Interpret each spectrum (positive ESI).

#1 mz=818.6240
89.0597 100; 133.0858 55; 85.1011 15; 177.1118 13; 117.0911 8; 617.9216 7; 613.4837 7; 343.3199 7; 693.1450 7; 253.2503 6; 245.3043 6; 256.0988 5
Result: Likely formula C41H84O14 ([M+NH4]+, ion C41H88NO14+). Retention time: 7.4 min.
Candidates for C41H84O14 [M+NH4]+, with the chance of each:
0.50 CCCCCCCCCCCCCCCOCCOCCOCCOCCOCCOCCOCCOCCOCCOCCOCCOCCOCCO
0.50 something else
Peak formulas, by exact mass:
343.3199 C21H43O3+
177.1118 C8H17O4+
133.0858 C6H13O3+
117.0911 C6H13O2+
89.0597 C4H9O2+
85.1011 C6H13+

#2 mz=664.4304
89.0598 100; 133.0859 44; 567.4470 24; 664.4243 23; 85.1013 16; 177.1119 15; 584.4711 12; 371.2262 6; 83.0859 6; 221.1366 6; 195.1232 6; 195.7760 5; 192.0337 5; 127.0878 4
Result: [M+NH4]+ of C30H62O12S; a weak lead is CCCCCCCCCCCCCCOCCOCCOCCOCCOCCOCCOCCOCCOS(=O)(=O)O or something close to it. Likely class: Organic sulfuric acids and derivatives. Retention time: 7.0 min.
Candidates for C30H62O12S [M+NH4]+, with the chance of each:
0.69 CCCCCCCCCCCCCCOCCOCCOCCOCCOCCOCCOCCOCCOS(=O)(=O)O
0.31 something else
Peak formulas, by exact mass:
664.4243 precursor
567.4470 C30H63O9+ (H3NO3S lost)
371.2262 C16H35O9+
221.1366 C14H21S+
195.1232 C8H19O5+
177.1119 C8H17O4+
133.0859 C6H13O3+
89.0598 C4H9O2+
85.1013 C6H13+
83.0859 C6H11+

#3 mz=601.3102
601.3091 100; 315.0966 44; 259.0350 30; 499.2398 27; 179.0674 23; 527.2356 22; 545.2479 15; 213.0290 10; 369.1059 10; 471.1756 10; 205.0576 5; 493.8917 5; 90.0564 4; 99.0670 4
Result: Likely formula C28H51O10P ([M+Na]+, ion C28H51NaO10P+). This scan alone may not settle the call. Retention time: 7.4 min.
Peak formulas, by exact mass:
601.3091 precursor
545.2479 C24H43NaO10P+ (C4H8 lost)
471.1756 C20H33NaO9P+
315.0966 C12H21NaO6P+
259.0350 C8H13NaO6P+
213.0290 C7H11NaO4P+
179.0674 C8H12NaO3+

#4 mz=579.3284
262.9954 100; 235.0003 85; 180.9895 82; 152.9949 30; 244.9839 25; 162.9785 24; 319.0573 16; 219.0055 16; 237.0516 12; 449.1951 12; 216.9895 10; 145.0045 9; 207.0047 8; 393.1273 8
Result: Likely formula C28H51O10P ([M+H]+, ion C28H52O10P+). Retention time: 7.4 min.
Candidates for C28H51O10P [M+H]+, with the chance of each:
0.18 CCCCOC(=O)CC(C(=O)OCCCC)P(=O)(OCCCC)C(CC(=O)OCCCC)C(=O)OCCCC (in silico)
0.82 something else
Peak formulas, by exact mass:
262.9954 C8H8O8P+
244.9839 C8H6O7P+
237.0516 C8H14O6P+
235.0003 C7H8O7P+
219.0055 C7H8O6P+
216.9895 C7H6O6P+
207.0047 C6H8O6P+
180.9895 C4H6O6P+
162.9785 C4H4O5P+
152.9949 C3H6O5P+
145.0045 C5H6O3P+

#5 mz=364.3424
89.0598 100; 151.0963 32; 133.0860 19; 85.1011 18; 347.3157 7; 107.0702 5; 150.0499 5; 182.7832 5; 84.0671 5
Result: [M+NH4]+ of C20H42O4; a weak lead is 2-[2-(2-tetradecoxyethoxy)ethoxy]ethanol, CCCCCCCCCCCCCCOCCOCCOCCO or something close to it. Likely class: Organooxygen compounds. Retention time: 7.3 min.
Candidates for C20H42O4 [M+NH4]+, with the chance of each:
0.61 2-[2-(2-tetradecoxyethoxy)ethoxy]ethanol, CCCCCCCCCCCCCCOCCOCCOCCO
0.39 something else
Peak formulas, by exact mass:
347.3157 C20H43O4+ (NH3 lost)
151.0963 C6H15O4+
107.0702 C4H11O3+
85.1011 C6H13+

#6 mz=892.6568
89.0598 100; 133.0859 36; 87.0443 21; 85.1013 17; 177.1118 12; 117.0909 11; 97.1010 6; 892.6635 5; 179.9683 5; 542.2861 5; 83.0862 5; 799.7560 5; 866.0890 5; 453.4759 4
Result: [M+NH4]+ of C44H90O16; a weak lead is CCCCCCCCCCCCCCOCCOCCOCCOCCOCCOCCOCCOCCOCCOCCOCCOCCOCCOCCOCCO or something close to it. Retention time: 7.1 min.
Candidates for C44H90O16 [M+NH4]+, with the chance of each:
0.33 CCCCCCCCCCCCCCOCCOCCOCCOCCOCCOCCOCCOCCOCCOCCOCCOCCOCCOCCOCCO
0.67 something else
Peak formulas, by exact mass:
892.6635 precursor
177.1118 C8H17O4+
133.0859 C6H13O3+
117.0909 C6H13O2+
97.1010 C7H13+
89.0598 C4H9O2+
87.0443 C4H7O2+
85.1013 C6H13+
83.0862 C6H11+

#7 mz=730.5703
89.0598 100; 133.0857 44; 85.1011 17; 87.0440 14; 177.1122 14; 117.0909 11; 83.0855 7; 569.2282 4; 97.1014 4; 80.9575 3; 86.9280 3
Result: [M+NH4]+ of C37H76O12; a weak lead is CCCCCCCCCCCCCCCOCCOCCOCCOCCOCCOCCOCCOCCOCCOCCOCCO or something close to it. Likely class: Organooxygen compounds. Retention time: 7.5 min.
Candidates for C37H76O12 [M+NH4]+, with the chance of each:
0.41 CCCCCCCCCCCCCCCOCCOCCOCCOCCOCCOCCOCCOCCOCCOCCOCCO
0.59 something else
Peak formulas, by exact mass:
177.1122 C8H17O4+
133.0857 C6H13O3+
117.0909 C6H13O2+
97.1014 C7H13+
89.0598 C4H9O2+
87.0440 C4H7O2+
85.1011 C6H13+
83.0855 C6H11+

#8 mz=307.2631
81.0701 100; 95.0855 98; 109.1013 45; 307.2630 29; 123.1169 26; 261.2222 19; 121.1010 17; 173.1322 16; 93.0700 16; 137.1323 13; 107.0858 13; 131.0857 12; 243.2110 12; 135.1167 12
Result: Likely formula C20H34O2 ([M+H]+, ion C20H35O2+). Likely class: Fatty Acyls. Retention time: 7.0 min.
Peak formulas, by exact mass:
307.2630 precursor
261.2222 C18H29O+ (C2H6O lost)
243.2110 C18H27+ (C2H8O2 lost)
137.1323 C10H17+
135.1167 C10H15+
131.0857 C10H11+
123.1169 C9H15+
121.1010 C9H13+
109.1013 C8H13+
107.0858 C8H11+
95.0855 C7H11+
93.0700 C7H9+
81.0701 C6H9+

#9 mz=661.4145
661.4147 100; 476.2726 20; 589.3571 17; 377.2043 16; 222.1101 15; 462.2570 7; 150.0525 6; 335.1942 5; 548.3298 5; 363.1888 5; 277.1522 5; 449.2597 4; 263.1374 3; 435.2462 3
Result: Likely formula C33H58N4O8 ([M+Na]+, ion C33H58N4NaO8+). Likely class: Peptidomimetics. Retention time: 6.9 min.
Candidates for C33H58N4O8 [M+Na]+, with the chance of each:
0.16 Sporidesmolide-I, CC(C)CC1N=C(O)C(C(C)C)N=C(O)C(C(C)C)OC(=O)C(CC(C)C)N(C)C(=O)C(C(C)C)N=C(O)C(C(C)C)OC1=O
0.14 CC(C)CC1NC(=O)C(C(C)C)NC(=O)CC(C)COC(=O)C(CC(C)C)N(C)C(=O)C(C(C)C)NC(=O)C(C(C)C)OC1=O
0.70 something else
Peak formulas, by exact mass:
661.4147 precursor
589.3571 C29H50N4NaO7+ (C4H8O lost)
548.3298 C27H47N3NaO7+
476.2726 C23H39N3NaO6+
462.2570 C22H37N3NaO6+
363.1888 C17H28N2NaO5+
335.1942 C16H28N2NaO4+
277.1522 C13H22N2NaO3+
263.1374 C12H20N2NaO3+
222.1101 C10H17NNaO3+
150.0525 C6H9NNaO2+

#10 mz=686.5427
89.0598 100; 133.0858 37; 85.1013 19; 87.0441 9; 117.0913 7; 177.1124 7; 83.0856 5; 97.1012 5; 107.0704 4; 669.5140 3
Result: Likely formula C35H72O11 ([M+NH4]+, ion C35H76NO11+). This scan alone may not settle the call. Retention time: 7.5 min.
Peak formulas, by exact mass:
177.1124 C8H17O4+
133.0858 C6H13O3+
117.0913 C6H13O2+
97.1012 C7H13+
89.0598 C4H9O2+
87.0441 C4H7O2+
85.1013 C6H13+
83.0856 C6H11+

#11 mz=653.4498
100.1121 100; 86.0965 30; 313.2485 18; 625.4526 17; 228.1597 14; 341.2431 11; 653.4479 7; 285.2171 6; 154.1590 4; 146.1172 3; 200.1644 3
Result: [M+H]+ of C34H60N4O8; a weak lead is Sporidesmolide II, CCC(C)C1N=C(O)C(C(C)C)OC(=O)C(CC(C)C)N(C)C(=O)C(C(C)C)N=C(O)C(C(C)C)OC(=O)C(CC(C)C)N=C1O or something close to it. Likely class: Peptidomimetics. Retention time: 7.1 min.
Candidates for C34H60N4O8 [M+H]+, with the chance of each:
0.62 Sporidesmolide II, CCC(C)C1N=C(O)C(C(C)C)OC(=O)C(CC(C)C)N(C)C(=O)C(C(C)C)N=C(O)C(C(C)C)OC(=O)C(CC(C)C)N=C1O
0.08 CC(C)CC1NC(=O)C(C(C)C)NC(=O)C(C(C)C)OC(=O)C(CC(C)C)N(C)C(=O)C(C(C)C)NC(=O)C(CC(C)C)OC1=O
0.30 something else
Peak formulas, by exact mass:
653.4479 precursor
625.4526 C33H61N4O7+ (CO lost)
341.2431 C18H33N2O4+
313.2485 C17H33N2O3+
285.2171 C15H29N2O3+
228.1597 C12H22NO3+
100.1121 C6H14N+
86.0965 C5H12N+

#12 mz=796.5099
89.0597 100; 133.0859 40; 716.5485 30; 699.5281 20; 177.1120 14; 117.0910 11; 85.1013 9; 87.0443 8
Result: [M+NH4]+ of C36H74O15S; a weak lead is CCCCCCCCCCCCCCOCCOCCOCCOCCOCCOCCOCCOCCOCCOCCOCCOS(=O)(=O)O or something close to it. Retention time: 7.0 min.
Candidates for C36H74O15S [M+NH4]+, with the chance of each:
0.56 CCCCCCCCCCCCCCOCCOCCOCCOCCOCCOCCOCCOCCOCCOCCOCCOS(=O)(=O)O
0.44 something else
Peak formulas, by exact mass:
177.1120 C8H17O4+
133.0859 C6H13O3+
117.0910 C6H13O2+
89.0597 C4H9O2+
87.0443 C4H7O2+
85.1013 C6H13+

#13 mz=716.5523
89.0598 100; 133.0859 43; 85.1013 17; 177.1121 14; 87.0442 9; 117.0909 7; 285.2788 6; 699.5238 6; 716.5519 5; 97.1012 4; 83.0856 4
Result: [M+NH4]+ of C36H74O12; a weak lead is CCCCCCCCCCCCCCOCCOCCOCCOCCOCCOCCOCCOCCOCCOCCOCCO or something close to it. Likely class: Organooxygen compounds. Retention time: 7.2 min.
Candidates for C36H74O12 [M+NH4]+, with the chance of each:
0.69 CCCCCCCCCCCCCCOCCOCCOCCOCCOCCOCCOCCOCCOCCOCCOCCO
0.31 something else
Peak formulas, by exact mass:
716.5519 precursor
699.5238 C36H75O12+ (NH3 lost)
285.2788 C18H37O2+
177.1121 C8H17O4+
133.0859 C6H13O3+
117.0909 C6H13O2+
97.1012 C7H13+
89.0598 C4H9O2+
87.0442 C4H7O2+
85.1013 C6H13+
83.0856 C6H11+

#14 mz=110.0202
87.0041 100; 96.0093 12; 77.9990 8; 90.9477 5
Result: Reads as magnesium adduct ion (MgC2H4N3O+). Retention time: 7.2 min.

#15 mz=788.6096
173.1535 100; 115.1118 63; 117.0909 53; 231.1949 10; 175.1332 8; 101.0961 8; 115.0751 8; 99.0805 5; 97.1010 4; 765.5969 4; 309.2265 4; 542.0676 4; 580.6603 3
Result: Likely formula C40H82O13 ([M+NH4]+, ion C40H86NO13+). Likely class: Organooxygen compounds. Retention time: 7.3 min.
Candidates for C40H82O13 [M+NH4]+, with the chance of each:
0.49 CCCCOCC(C)OCC(C)OCC(C)OCC(C)OCC(C)OCC(C)OCC(C)OCC(C)OCC(C)OCC(C)OCC(C)OCC(C)O
0.15 CCCCOC(C)COC(C)COC(C)COC(C)COC(C)COC(C)COC(C)COC(C)COC(C)COC(C)COC(C)COC(C)CO
0.36 something else
Peak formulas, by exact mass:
231.1949 C13H27O3+
175.1332 C9H19O3+
173.1535 C10H21O2+
117.0909 C6H13O2+
115.1118 C7H15O+
115.0751 C6H11O2+
101.0961 C6H13O+
99.0805 C6H11O+

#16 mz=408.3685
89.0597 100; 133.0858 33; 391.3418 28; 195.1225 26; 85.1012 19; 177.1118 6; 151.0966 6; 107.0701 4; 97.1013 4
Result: [M+NH4]+ of C22H46O5; a weak lead is 2-[2-[2-(2-tetradecoxyethoxy)ethoxy]ethoxy]ethanol, CCCCCCCCCCCCCCOCCOCCOCCOCCO or something close to it. Likely class: Organooxygen compounds. Retention time: 7.3 min.
Candidates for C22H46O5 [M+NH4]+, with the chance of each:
0.68 2-[2-[2-(2-tetradecoxyethoxy)ethoxy]ethoxy]ethanol, CCCCCCCCCCCCCCOCCOCCOCCOCCO
0.32 something else
Peak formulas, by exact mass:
391.3418 C22H47O5+ (NH3 lost)
195.1225 C8H19O5+
151.0966 C6H15O4+
107.0701 C4H11O3+
85.1012 C6H13+

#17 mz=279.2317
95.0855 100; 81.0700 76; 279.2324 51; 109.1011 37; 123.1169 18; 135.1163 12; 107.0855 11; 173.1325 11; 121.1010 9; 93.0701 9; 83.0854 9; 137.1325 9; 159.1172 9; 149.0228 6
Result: Probably FA 18:3, C18H30O2, as [M+H]+. Retention time: 7.1 min.
Peak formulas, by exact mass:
279.2324 precursor
137.1325 C10H17+
135.1163 C10H15+
123.1169 C9H15+
121.1010 C9H13+
109.1011 C8H13+
107.0855 C8H11+
95.0855 C7H11+
93.0701 C7H9+
83.0854 C6H11+
81.0700 C6H9+

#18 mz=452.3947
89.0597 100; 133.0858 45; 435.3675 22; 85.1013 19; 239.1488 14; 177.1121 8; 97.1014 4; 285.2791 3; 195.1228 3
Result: Likely CCCCCCCCCCCCCCOCCOCCOCCOCCOCCO or a close isomer (C24H50O6, [M+NH4]+). Likely class: Organooxygen compounds. Retention time: 7.3 min.
Candidates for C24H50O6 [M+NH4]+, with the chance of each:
0.73 CCCCCCCCCCCCCCOCCOCCOCCOCCOCCO
0.27 something else
Peak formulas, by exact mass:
435.3675 C24H51O6+ (NH3 lost)
239.1488 C10H23O6+
85.1013 C6H13+

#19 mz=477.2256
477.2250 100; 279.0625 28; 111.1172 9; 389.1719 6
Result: Likely formula C27H34O6 ([M+Na]+, ion C27H34NaO6+). Retention time: 7.2 min.
Candidates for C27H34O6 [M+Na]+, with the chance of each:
0.48 CC(C)C(=O)OCC(C)(C)C(OC(=O)c1ccccc1C(=O)OCc1ccccc1)C(C)C
0.03 CC(C)C(=O)OC(C)(C)CC(C)(C)COC(=O)c1ccccc1C(=O)OCc1ccccc1
0.49 something else
Peak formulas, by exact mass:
477.2250 precursor
389.1719 C23H26NaO4+ (C4H8O2 lost)
279.0625 C15H12NaO4+
111.1172 C8H15+

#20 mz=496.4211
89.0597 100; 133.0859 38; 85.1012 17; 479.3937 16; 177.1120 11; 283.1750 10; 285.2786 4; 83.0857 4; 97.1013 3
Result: [M+NH4]+ of C26H54O7; a weak lead is 3,6,9,12,15,18-Hexaoxadotriacontan-1-ol, CCCCCCCCCCCCCCOCCOCCOCCOCCOCCOCCO or something close to it. Likely class: Organooxygen compounds. Retention time: 7.3 min.
Candidates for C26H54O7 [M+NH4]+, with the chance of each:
0.59 3,6,9,12,15,18-Hexaoxadotriacontan-1-ol, CCCCCCCCCCCCCCOCCOCCOCCOCCOCCOCCO
0.41 something else
Peak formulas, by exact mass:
479.3937 C26H55O7+ (NH3 lost)
283.1750 C12H27O7+
85.1012 C6H13+

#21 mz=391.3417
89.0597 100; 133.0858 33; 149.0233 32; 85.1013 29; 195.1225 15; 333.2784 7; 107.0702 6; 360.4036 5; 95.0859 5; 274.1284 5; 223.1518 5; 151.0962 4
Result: [M+H]+ of C22H46O5; a weak lead is 2-[2-[2-(2-tetradecoxyethoxy)ethoxy]ethoxy]ethanol, CCCCCCCCCCCCCCOCCOCCOCCOCCO or something close to it. Likely class: Organooxygen compounds. Retention time: 6.9 min.
Candidates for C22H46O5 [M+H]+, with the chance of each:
0.69 2-[2-[2-(2-tetradecoxyethoxy)ethoxy]ethoxy]ethanol, CCCCCCCCCCCCCCOCCOCCOCCOCCO
0.31 something else
Peak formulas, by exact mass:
195.1225 C8H19O5+
151.0962 C6H15O4+
107.0702 C4H11O3+
95.0859 C7H11+
85.1013 C6H13+

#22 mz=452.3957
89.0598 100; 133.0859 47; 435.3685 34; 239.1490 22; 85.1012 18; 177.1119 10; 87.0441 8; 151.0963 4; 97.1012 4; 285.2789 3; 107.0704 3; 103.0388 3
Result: Likely CCCCCCCCCCCCCCOCCOCCOCCOCCOCCO or a close isomer (C24H50O6, [M+NH4]+). Likely class: Organooxygen compounds. Retention time: 6.9 min.
Candidates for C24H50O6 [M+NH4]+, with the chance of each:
0.73 CCCCCCCCCCCCCCOCCOCCOCCOCCOCCO
0.27 something else
Peak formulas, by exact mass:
435.3685 C24H51O6+ (NH3 lost)
239.1490 C10H23O6+
151.0963 C6H15O4+
97.1012 C7H13+
87.0441 C4H7O2+
85.1012 C6H13+

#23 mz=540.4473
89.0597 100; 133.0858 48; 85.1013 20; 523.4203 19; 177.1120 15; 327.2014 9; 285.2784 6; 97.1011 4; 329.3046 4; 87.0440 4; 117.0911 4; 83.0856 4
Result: [M+NH4]+ of C28H58O8; a weak lead is CCCCCCCCCCCCCCOCCOCCOCCOCCOCCOCCOCCO or something close to it. Likely class: Organooxygen compounds. Retention time: 7.2 min.
Candidates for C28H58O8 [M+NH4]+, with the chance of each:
0.53 CCCCCCCCCCCCCCOCCOCCOCCOCCOCCOCCOCCO
0.47 something else
Peak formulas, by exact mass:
523.4203 C28H59O8+ (NH3 lost)
327.2014 C14H31O8+
285.2784 C18H37O2+
97.1011 C7H13+
85.1013 C6H13+

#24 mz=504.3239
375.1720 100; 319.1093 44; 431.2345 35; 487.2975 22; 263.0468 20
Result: [M+NH4]+ of C29H43O4P; best candidate, uncertain: CC(C)(C)c1cc2c(c(C(C)(C)C)c1)OP(=O)(O)Oc1c(cc(C(C)(C)C)cc1C(C)(C)C)C2. Retention time: 6.9 min.
Candidates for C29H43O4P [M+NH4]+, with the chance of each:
0.63 CC(C)(C)c1cc2c(c(C(C)(C)C)c1)OP(=O)(O)Oc1c(cc(C(C)(C)C)cc1C(C)(C)C)C2
0.37 something else
Peak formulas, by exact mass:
487.2975 C29H44O4P+ (NH3 lost)
431.2345 C25H36O4P+ (C4H11N lost)
375.1720 C21H28O4P+
319.1093 C17H20O4P+
263.0468 C13H12O4P+

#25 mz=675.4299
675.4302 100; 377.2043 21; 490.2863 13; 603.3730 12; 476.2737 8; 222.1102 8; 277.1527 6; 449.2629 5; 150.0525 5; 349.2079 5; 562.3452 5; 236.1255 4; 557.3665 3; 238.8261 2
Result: Best ion formula, uncertain: C34H60N4NaO8+. Retention time: 7.1 min.
Peak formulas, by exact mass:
675.4302 precursor
562.3452 C28H49N3NaO7+
557.3665 C29H50N4NaO5+
476.2737 C23H39N3NaO6+
449.2629 C22H38N2NaO6+
349.2079 C14H29N4O6+
277.1527 C13H22N2NaO3+
236.1255 C11H19NNaO3+
222.1102 C10H17NNaO3+
150.0525 C6H9NNaO2+

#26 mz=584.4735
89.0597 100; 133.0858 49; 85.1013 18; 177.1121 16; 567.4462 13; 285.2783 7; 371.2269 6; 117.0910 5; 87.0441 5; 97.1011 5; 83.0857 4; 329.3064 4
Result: [M+NH4]+ of C30H62O9; a weak lead is CCCCCCCCCCCCCCOCCOCCOCCOCCOCCOCCOCCOCCO or something close to it. Likely class: Organooxygen compounds. Retention time: 7.2 min.
Candidates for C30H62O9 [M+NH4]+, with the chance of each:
0.65 CCCCCCCCCCCCCCOCCOCCOCCOCCOCCOCCOCCOCCO
0.35 something else
Peak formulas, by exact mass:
567.4462 C30H63O9+ (NH3 lost)
371.2269 C16H35O9+
285.2783 C18H37O2+
177.1121 C8H17O4+
133.0858 C6H13O3+
117.0910 C6H13O2+
97.1011 C7H13+
89.0597 C4H9O2+
87.0441 C4H7O2+
85.1013 C6H13+
83.0857 C6H11+

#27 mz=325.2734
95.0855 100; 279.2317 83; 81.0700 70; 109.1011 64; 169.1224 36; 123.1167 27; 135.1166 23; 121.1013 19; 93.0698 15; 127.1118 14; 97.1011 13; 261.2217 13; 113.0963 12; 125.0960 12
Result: Likely formula C20H36O3 ([M+H]+, ion C20H37O3+). Likely class: Fatty Acyls. Retention time: 7.5 min.
Peak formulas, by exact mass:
279.2317 C18H31O2+ (C2H6O lost)
261.2217 C18H29O+ (C2H8O2 lost)
169.1224 C10H17O2+
135.1166 C10H15+
127.1118 C8H15O+
125.0960 C8H13O+
123.1167 C9H15+
121.1013 C9H13+
113.0963 C7H13O+
109.1011 C8H13+
97.1011 C7H13+
95.0855 C7H11+
93.0698 C7H9+
81.0700 C6H9+

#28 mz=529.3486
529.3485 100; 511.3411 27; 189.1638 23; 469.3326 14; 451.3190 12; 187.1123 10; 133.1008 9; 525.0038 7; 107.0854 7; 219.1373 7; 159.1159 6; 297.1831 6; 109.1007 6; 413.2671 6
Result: Best ion formula, uncertain: C30H50NaO6+. This scan alone may not settle the call. Retention time: 6.9 min.
Peak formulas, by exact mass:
529.3485 precursor
511.3411 C30H48NaO5+ (H2O lost)
469.3326 C30H45O4+ (H5NaO2 lost)
413.2671 C24H38NaO4+
297.1831 C18H26NaO2+
219.1373 C14H19O2+
189.1638 C14H21+
187.1123 C13H15O+
159.1159 C12H15+
133.1008 C10H13+
109.1007 C8H13+
107.0854 C8H11+

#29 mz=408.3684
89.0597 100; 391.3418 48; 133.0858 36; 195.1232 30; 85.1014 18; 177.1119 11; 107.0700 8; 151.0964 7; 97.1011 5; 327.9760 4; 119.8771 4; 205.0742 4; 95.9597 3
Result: [M+NH4]+ of C22H46O5; a weak lead is 2-[2-[2-(2-tetradecoxyethoxy)ethoxy]ethoxy]ethanol, CCCCCCCCCCCCCCOCCOCCOCCOCCO or something close to it. Likely class: Organooxygen compounds. Retention time: 6.9 min.
Candidates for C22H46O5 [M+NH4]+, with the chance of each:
0.68 2-[2-[2-(2-tetradecoxyethoxy)ethoxy]ethoxy]ethanol, CCCCCCCCCCCCCCOCCOCCOCCOCCO
0.32 something else
Peak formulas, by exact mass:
391.3418 C22H47O5+ (NH3 lost)
195.1232 C8H19O5+
151.0964 C6H15O4+
107.0700 C4H11O3+
97.1011 C7H13+
85.1014 C6H13+

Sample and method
Species named by the depositors: Homo sapiens
Acquired on: Q Exactive
Study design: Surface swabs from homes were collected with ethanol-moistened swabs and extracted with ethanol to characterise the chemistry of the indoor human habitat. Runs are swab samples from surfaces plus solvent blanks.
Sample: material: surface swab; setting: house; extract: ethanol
Dataset: Homechem LCMS data
